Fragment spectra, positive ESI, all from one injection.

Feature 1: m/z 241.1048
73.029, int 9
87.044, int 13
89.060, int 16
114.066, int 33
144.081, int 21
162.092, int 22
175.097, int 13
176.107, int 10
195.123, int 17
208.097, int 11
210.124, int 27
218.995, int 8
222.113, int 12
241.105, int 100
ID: Low-mass fragments fit 144.081 C10H10N+, 89.060 C4H9O2+, 87.044 C4H7O2+, 73.029 C3H5O2+. Possible markers: 89.060 (polyethylene glycol unit). Retention 0.9 min.

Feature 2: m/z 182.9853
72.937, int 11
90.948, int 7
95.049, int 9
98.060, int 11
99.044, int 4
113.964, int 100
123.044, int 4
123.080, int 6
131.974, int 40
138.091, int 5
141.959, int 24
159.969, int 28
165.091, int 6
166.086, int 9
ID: Likely iron adduct ion: FeC5H7N2O2+. This scan alone may not settle the call. Estimated probability 0.92. Retention 0.9 min.

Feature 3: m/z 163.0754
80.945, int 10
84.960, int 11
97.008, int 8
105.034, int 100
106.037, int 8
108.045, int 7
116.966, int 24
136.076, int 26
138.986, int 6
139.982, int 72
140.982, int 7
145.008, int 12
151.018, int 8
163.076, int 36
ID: The ion is C10H11O2+. Some main peaks are unassigned, so the spectrum may be mixed. Retention 0.9 min.

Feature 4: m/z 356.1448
70.065, int 17 <C4H8N+>
73.029, int 9 <C3H5O2+>
84.045, int 18 <C4H6NO+>
89.060, int 11 <C4H9O2+>
102.055, int 3
116.071, int 100 <C5H10NO2+>
117.074, int 5
133.086, int 6 <C6H13O3+>
140.068, int 6
167.082, int 4
195.076, int 7 <C9H11N2O3+>
213.087, int 6 <C9H13N2O4+>
241.082, int 5 <C10H13N2O5+>
ID: Ion C15H22N3O7+, likely [M+H]+ of C15H21N3O7; structure open. Estimated probability 0.72. Retention 1.0 min.
Structure candidates, most likely first: Glu-Glu-Pro, NC(CCC(=O)O)C(=O)NC(CCC(=O)O)C(=O)N1CCCC1C(=O)O as [M+H-H2O]+ 0.18; O=C(O)CCC(NC(=O)C1CCC(=O)N1)C(=O)N1CCCC1C(=O)O as [M+H]+ (in silico) 0.13; not listed 0.69

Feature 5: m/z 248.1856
81.070, int 30 <C6H9+>
85.065, int 62 <C5H9O+>
89.023, int 36 <C3H5O3+>
109.065, int 32 <C7H9O+>
121.102, int 18 <C9H13+>
124.087, int 100
137.060, int 18
149.096, int 18 <C10H13O+ loss of C2H13NO3>
161.096, int 40
167.107, int 95 <C10H15O2+ loss of C2H11NO2>
185.117, int 50 <C10H17O3+ loss of C2H9NO>
195.102, int 37
207.063, int 52
213.112, int 19
ID: Ion C12H26NO4+, likely [M+NH4]+ of C12H22O4; structure open. Estimated probability 0.88. Retention 1.0 min.

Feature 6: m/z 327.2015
73.029, int 9 <C3H5O2+>
87.044, int 6 <C4H7O2+>
89.060, int 100 <C4H9O2+>
90.063, int 4
120.081, int 4
133.086, int 57 <C6H13O3+>
140.068, int 4
177.112, int 12 <C8H17O4+>
282.134, int 4
283.175, int 18 <C12H27O7+ loss of C2H4O>
327.202, int 4 <C14H31O8+ (precursor)>
ID: Tentatively heptaethylene glycol, OCCOCCOCCOCCOCCOCCOCCO (C14H30O8, [M+H]+). Likely class: Organooxygen compounds. Estimated probability 0.58. Retention 1.0 min.
Structure candidates for C14H30O8 [M+H]+, most likely first: heptaethylene glycol, OCCOCCOCCOCCOCCOCCOCCO 0.58; not listed 0.42

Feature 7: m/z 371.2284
73.029, int 15 <C3H5O2+>
87.044, int 8 <C4H7O2+>
89.060, int 100 <C4H9O2+ from *CCOCCO>
91.058, int 12
133.086, int 55 <C6H13O3+ from *CCOCCOCCO>
140.068, int 33
177.112, int 12 <C8H17O4+ from *CCOCCOCCOCCO>
183.099, int 7
285.010, int 3
327.202, int 15 <C14H31O8+ loss of C2H4O>
ID: Likely Octaethylene glycol, OCCOCCOCCOCCOCCOCCOCCOCCO (C16H34O9, [M+H]+). Likely class: Organooxygen compounds. Estimated probability 0.88. Retention 1.0 min.
Structure candidates for C16H34O9 [M+H]+, most likely first: Octaethylene glycol, OCCOCCOCCOCCOCCOCCOCCOCCO 0.88; not listed 0.12

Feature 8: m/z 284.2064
73.029, int 6 <C3H5O2+>
89.060, int 100 <C4H9O2+>
90.063, int 6
133.086, int 64 <C6H13O3+>
134.089, int 5
151.096, int 4 <C6H15O4+>
177.112, int 10
223.094, int 6
239.149, int 86 <C10H23O6+ loss of C2H7N>
240.153, int 11
ID: Tentatively 3,6,9,12,15-Pentaoxaheptadecan-1-ol, CCOCCOCCOCCOCCOCCO (C12H26O6, [M+NH4]+). Likely class: Organooxygen compounds. Estimated probability 0.55. Retention 1.1 min.
Structure candidates for C12H26O6 [M+NH4]+, most likely first: 3,6,9,12,15-Pentaoxaheptadecan-1-ol, CCOCCOCCOCCOCCOCCO 0.55; not listed 0.45

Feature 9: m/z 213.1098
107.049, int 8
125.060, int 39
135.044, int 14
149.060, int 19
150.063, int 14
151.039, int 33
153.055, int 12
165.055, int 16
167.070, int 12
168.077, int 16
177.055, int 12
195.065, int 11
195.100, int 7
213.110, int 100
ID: Tentative composition C9H18NaO4+. This spectrum alone may not be enough to confirm it. Retention 1.1 min.

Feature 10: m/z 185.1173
84.960, int 91
85.065, int 100 <C5H9O+>
107.086, int 54 <C8H11+ loss of C2H6O3>
109.065, int 76 <C7H9O+ loss of C3H8O2>
121.065, int 41 <C8H9O+ loss of C2H8O2>
123.080, int 33 <C8H11O+ loss of C2H6O2>
125.060, int 92 <C7H9O2+ loss of C3H8O>
125.096, int 38 <C8H13O+ loss of C2H4O2>
139.076, int 31 <C8H11O2+ loss of C2H6O>
149.060, int 40
149.096, int 31 <C10H13O+ loss of 2 H2O>
151.076, int 40 <C9H11O2+ loss of CH6O>
167.070, int 37
167.107, int 59 <C10H15O2+ loss of H2O>
ID: Ion C10H17O3+, likely [M+H]+ of C10H16O3; structure open. Estimated probability 0.82. Retention 1.2 min.

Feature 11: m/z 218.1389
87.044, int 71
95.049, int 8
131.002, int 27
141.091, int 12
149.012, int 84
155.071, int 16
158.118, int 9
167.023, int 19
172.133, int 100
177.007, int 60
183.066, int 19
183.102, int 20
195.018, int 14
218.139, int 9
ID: Tentative composition C10H20NO4+. Retention 1.2 min.

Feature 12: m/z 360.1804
85.029, int 4 <C4H5O2+>
105.034, int 37 <C7H5O+>
106.037, int 4
127.039, int 5 <C6H7O3+>
140.047, int 3
149.060, int 11 <C9H9O2+>
163.076, int 100 <C10H11O2+>
164.079, int 7
181.048, int 3
199.059, int 6 <C9H11O5+>
289.336, int 4
307.166, int 4
325.175, int 5
ID: Tentatively Di(propylene glycol) dibenzoate, CC(COCC(C)OC(=O)c1ccccc1)OC(=O)c1ccccc1 (C20H22O5, [M+NH4]+). Likely class: Benzene and substituted derivatives. Estimated probability 0.61. Retention 1.2 min.
Structure candidates for C20H22O5 [M+NH4]+, most likely first: Di(propylene glycol) dibenzoate, CC(COCC(C)OC(=O)c1ccccc1)OC(=O)c1ccccc1 0.61; 2-(2-benzoyloxypropoxy)propyl benzoate, CC(COC(=O)c1ccccc1)OCC(C)OC(=O)c1ccccc1 0.14; 2-(1-benzoyloxypropan-2-yloxy)propyl benzoate, CC(COC(=O)c1ccccc1)OC(C)COC(=O)c1ccccc1 0.06; 3-(3-benzoyloxypropoxy)propyl benzoate, O=C(OCCCOCCCOC(=O)c1ccccc1)c1ccccc1 0.04; not listed 0.15

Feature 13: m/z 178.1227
56.965, int 7
58.066, int 18 <C3H8N+>
73.029, int 15
91.054, int 10 <C7H7+ loss of C4H9NO>
99.080, int 4 <C6H11O+ loss of C5H5N>
119.049, int 45 <C8H7O+ loss of C3H9N>
120.053, int 4
128.951, int 6
131.002, int 11
136.076, int 26 <C8H10NO+ loss of C3H6>
142.095, int 6
149.012, int 35
167.023, int 10
178.123, int 100 <C11H16NO+ (precursor)>
ID: Tentatively trimethyl(phenacyl)azanium, C[N+](C)(C)CC(=O)c1ccccc1 or a related isomer (C11H16NO, [M]+). Estimated probability 0.50. Retention 1.2 min.
Structure candidates for C11H16NO [M]+, most likely first: trimethyl(phenacyl)azanium, C[N+](C)(C)CC(=O)c1ccccc1 0.47; not listed 0.53

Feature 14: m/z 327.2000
73.029, int 7 <C3H5O2+>
87.044, int 9 <C4H7O2+>
89.060, int 100 <C4H9O2+>
133.086, int 54 <C6H13O3+>
140.068, int 4
177.112, int 12 <C8H17O4+>
181.084, int 5
283.174, int 16 <C12H27O7+ loss of C2H4O>
327.203, int 3 <C14H31O8+ (precursor)>
ID: Tentatively heptaethylene glycol, OCCOCCOCCOCCOCCOCCOCCO (C14H30O8, [M+H]+). Likely class: Organooxygen compounds. Estimated probability 0.58. Retention 1.2 min.
Structure candidates for C14H30O8 [M+H]+, most likely first: heptaethylene glycol, OCCOCCOCCOCCOCCOCCOCCO 0.58; not listed 0.42

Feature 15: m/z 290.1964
85.065, int 44 <C5H9O+>
95.049, int 38 <C6H7O+>
109.065, int 20 <C7H9O+>
123.044, int 19 <C7H7O2+>
126.055, int 60
136.076, int 61
149.096, int 42 <C10H13O+>
151.076, int 100 <C9H11O2+>
167.107, int 83
178.086, int 20
182.081, int 34
231.084, int 49
236.059, int 37
254.068, int 19
ID: Tentative composition C14H28NO5+. This scan alone may not settle the call. Estimated probability 0.75. Retention 1.2 min.

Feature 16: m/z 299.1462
87.044, int 38 <C4H7O2+>
89.060, int 49 <C4H9O2+>
114.066, int 7
133.086, int 26 <C6H13O3+>
137.059, int 5 <C8H9O2+>
155.070, int 12 <C8H11O3+>
175.096, int 6 <C8H15O4+>
177.113, int 9 <C8H17O4+>
236.061, int 9
239.126, int 11 <C11H20NaO4+ loss of C2H4O2>
254.070, int 7
281.136, int 5 <C13H22NaO5+ loss of H2O>
283.175, int 25
299.145, int 100 <C13H24NaO6+ (precursor)>
ID: Tentative composition C13H24NaO6+. This scan alone may not settle the call. Estimated probability 0.73. Retention 1.3 min.

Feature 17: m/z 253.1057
84.045, int 4
87.044, int 41 <C4H7O2+>
89.060, int 3 <C4H9O2+>
103.039, int 4 <C4H7O3+>
104.107, int 35
106.065, int 3
107.086, int 9 <C8H11+>
131.071, int 6 <C6H11O3+>
132.102, int 6
136.076, int 3
193.084, int 73 <C9H14NaO3+ loss of C2H4O2>
194.087, int 7
219.123, int 4
253.104, int 100 <C11H18NaO5+ (precursor)>
ID: Tentative composition C11H18NaO5+. Estimated probability 0.51. Retention 1.3 min.

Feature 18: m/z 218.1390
72.081, int 23
87.044, int 100 <C4H7O2+>
95.049, int 17 <C6H7O+>
95.086, int 16 <C7H11+>
123.080, int 24 <C8H11O+ loss of C2H9NO3>
125.060, int 19 <C7H9O2+ loss of C3H11NO2>
131.002, int 37
137.060, int 31 <C8H9O2+ loss of C2H11NO2>
139.075, int 16 <C8H11O2+ loss of C2H9NO2>
149.012, int 95
165.091, int 21 <C10H13O2+ loss of 2 H2O + NH3>
167.023, int 21
177.007, int 67
183.102, int 37 <C10H15O3+ loss of H2O + NH3>
ID: Tentative composition C10H20NO4+. Estimated probability 0.81. Retention 1.4 min.

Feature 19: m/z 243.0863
83.049, int 14 <C5H7O+>
85.029, int 100 <C4H5O2+>
123.044, int 10 <C7H7O2+>
137.060, int 9 <C8H9O2+>
140.047, int 37 <C7H8O3+•>
155.070, int 74 <C8H11O3+ loss of C3H4O3>
165.055, int 14 <C9H9O3+ loss of C2H6O3>
181.050, int 44 <C9H9O4+ loss of C2H6O2>
185.081, int 32 <C9H13O4+ loss of C2H2O2>
193.050, int 18 <C10H9O4+ loss of CH6O2>
195.065, int 9 <C10H11O4+ loss of CH4O2>
207.066, int 18 <C11H11O4+ loss of 2 H2O>
225.076, int 14 <C11H13O5+ loss of H2O>
243.086, int 9 <C11H15O6+ (precursor)>
ID: Tentatively 2,3-dihydroxy-1-(4-hydroxy-3,5-dimethoxyphenyl)propan-1-one, COc1cc(C(=O)C(O)CO)cc(OC)c1O (C11H14O6, [M+H]+). Estimated probability 0.54. Retention 1.4 min.
Structure candidates for C11H14O6 [M+H]+, most likely first: 2,3-dihydroxy-1-(4-hydroxy-3,5-dimethoxyphenyl)propan-1-one, COc1cc(C(=O)C(O)CO)cc(OC)c1O 0.54; methyl 2-hydroxy-2-(4-hydroxy-3,5-dimethoxyphenyl)acetate, COC(=O)C(O)c1cc(OC)c(O)c(OC)c1 0.03; not listed 0.43

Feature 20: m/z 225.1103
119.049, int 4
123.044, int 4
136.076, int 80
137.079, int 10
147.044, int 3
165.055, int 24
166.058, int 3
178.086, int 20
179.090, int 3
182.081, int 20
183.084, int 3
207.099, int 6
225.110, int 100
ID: Tentative composition C10H18NaO4+. This scan alone may not settle the call. Some main peaks are unassigned, so the spectrum may be mixed. Retention 1.4 min.

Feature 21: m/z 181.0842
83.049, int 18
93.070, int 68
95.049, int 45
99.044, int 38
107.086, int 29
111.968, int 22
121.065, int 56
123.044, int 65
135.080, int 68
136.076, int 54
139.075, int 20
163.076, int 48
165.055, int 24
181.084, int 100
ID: Tentative composition C8H14NaO3+. This scan alone may not settle the call. Retention 1.4 min.

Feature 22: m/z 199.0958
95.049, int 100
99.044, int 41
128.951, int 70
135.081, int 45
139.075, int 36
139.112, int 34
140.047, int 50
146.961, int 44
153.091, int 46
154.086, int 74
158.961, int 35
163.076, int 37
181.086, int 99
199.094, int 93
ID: Precursor loses H2O to 181.086, 2 H2O to 163.076, CH2O2 to 153.091, CH2O2 + H2O to 135.081. Retention 1.4 min.

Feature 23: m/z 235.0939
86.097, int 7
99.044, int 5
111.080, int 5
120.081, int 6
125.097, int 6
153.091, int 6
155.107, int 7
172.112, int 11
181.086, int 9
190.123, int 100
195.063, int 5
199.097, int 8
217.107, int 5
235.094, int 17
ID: Tentative composition C11H16NaO4+. This scan alone may not settle the call. Some main peaks are unassigned, so the spectrum may be mixed. Retention 1.4 min.

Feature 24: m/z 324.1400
86.060, int 61 <C4H8NO+>
87.044, int 65 <C4H7O2+>
89.060, int 29
106.065, int 82 <C7H8N+>
128.053, int 22 <C6H10NS+>
147.092, int 30 <C9H11N2+>
160.043, int 38 <C6H10NO2S+>
174.059, int 46 <C7H12NO2S+>
175.086, int 36 <C10H11N2O+>
189.069, int 31 <C7H13N2O2S+>
279.116, int 20 <C14H19N2O2S+ loss of CH3NO>
280.175, int 100
307.111, int 52 <C15H19N2O3S+ loss of NH3>
324.138, int 72 <C15H22N3O3S+ (precursor)>
ID: Tentative composition C15H22N3O3S+. This scan alone may not settle the call. Estimated probability 0.54. Retention 1.5 min.
Structure candidates for C15H21N3O3S [M+H]+, most likely first: CC1(C)SC(CNC(=O)C(N)c2ccccc2)NC1C(=O)O 0.31; not listed 0.69

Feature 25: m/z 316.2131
85.029, int 6 <C4H5O2+>
87.044, int 100 <C4H7O2+>
88.047, int 4
89.060, int 5 <C4H9O2+>
105.034, int 11 <C7H5O+>
131.070, int 7 <C6H11O3+>
149.060, int 56 <C9H9O2+>
150.063, int 9
159.065, int 7 <C7H11O4+>
175.097, int 23 <C8H15O4+>
176.091, int 6
216.123, int 28 <C10H18NO4+>
263.149, int 6
316.211, int 32 <C16H30NO5+ (precursor)>
ID: Ion C16H30NO5+, likely [M+H]+ of C16H29NO5; structure open. This scan alone may not settle the call. Estimated probability 0.89. Retention 1.5 min.
Structure candidates for C16H29NO5 [M+H]+, most likely first: COC(=O)CCC(=O)OCCN1C(C)(C)CC(O)CC1(C)C 0.40; C=C(CC(=O)OC)OOCCN1C(C)(C)CC(O)CC1(C)C 0.05; COC(=O)CCC(=O)OCCN1C(C)(C)CCC(O)C1(C)C 0.03; not listed 0.52

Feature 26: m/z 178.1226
56.965, int 4
58.066, int 18 <C3H8N+>
73.029, int 11
89.060, int 5
91.054, int 10 <C7H7+ loss of C4H9NO>
119.049, int 44 <C8H7O+ loss of C3H9N>
120.053, int 4
128.951, int 3
131.002, int 4
133.101, int 3 <C10H13+ loss of CH3NO>
149.012, int 17
161.096, int 3 <C11H13O+ loss of NH3>
167.023, int 4
178.123, int 100 <C11H16NO+ (precursor)>
ID: Tentatively trimethyl(phenacyl)azanium, C[N+](C)(C)CC(=O)c1ccccc1 or a related isomer (C11H16NO, [M]+). Estimated probability 0.51. Retention 1.6 min.
Structure candidates for C11H16NO [M]+, most likely first: trimethyl(phenacyl)azanium, C[N+](C)(C)CC(=O)c1ccccc1 0.49; not listed 0.51

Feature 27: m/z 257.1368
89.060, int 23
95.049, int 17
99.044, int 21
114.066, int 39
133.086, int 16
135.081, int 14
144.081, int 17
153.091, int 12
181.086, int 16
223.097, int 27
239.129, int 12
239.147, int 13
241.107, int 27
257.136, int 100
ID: Low-mass fragments fit 144.081 C10H10N+, 89.060 C4H9O2+. Possible markers: 89.060 (polyethylene glycol unit). Retention 1.6 min.

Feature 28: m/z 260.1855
85.065, int 57 <C5H9O+>
95.049, int 41 <C6H7O+>
95.086, int 35 <C7H11+>
99.044, int 34 <C5H7O2+>
109.065, int 42 <C7H9O+>
123.081, int 100 <C8H11O+>
125.096, int 34 <C8H13O+>
129.055, int 33 <C6H9O3+>
139.075, int 65 <C8H11O2+>
151.076, int 61
167.070, int 46
207.101, int 36
225.111, int 39
243.123, int 41
ID: Tentative composition C13H26NO4+. Estimated probability 0.59. Retention 1.6 min.

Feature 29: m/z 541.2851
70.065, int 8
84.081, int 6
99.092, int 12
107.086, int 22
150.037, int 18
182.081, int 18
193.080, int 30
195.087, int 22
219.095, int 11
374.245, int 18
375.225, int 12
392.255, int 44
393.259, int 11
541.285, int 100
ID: Low-mass fragments fit 107.086 C8H11+, 99.092 C5H11N2+, 84.081 C5H10N+, 70.065 C4H8N+. Possible markers: 70.065 (proline immonium). Retention 1.7 min.

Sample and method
Source: Homo sapiens
Mass spectrometer: Q Exactive
Method: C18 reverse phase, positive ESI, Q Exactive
Time: day 3
Extract: ethanol-water (9:1)
Material: feces
Tags: SEED, untargeted metabolomics, fecal
MassIVE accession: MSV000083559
